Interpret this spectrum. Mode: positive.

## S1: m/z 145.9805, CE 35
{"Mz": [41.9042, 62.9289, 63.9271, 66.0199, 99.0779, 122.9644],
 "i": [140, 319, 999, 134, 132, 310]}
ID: Reads as inorganic or metal-containing ion. Estimated probability 0.65. The spectrum may be mixed. Retention 13.0 min.

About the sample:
Organism or sample type: Homo sapiens
Mass spectrometer: Thermo Orbitrap Fusion Lumos Tribrid
Method: reversed-phase positive
Material: bone marrow serum
Treatment: CD19 CAR T cell therapy
Clinical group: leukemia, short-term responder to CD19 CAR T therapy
Time: day 28 after CAR T infusion
Sample metadata: outcome: Short term responders
Dataset: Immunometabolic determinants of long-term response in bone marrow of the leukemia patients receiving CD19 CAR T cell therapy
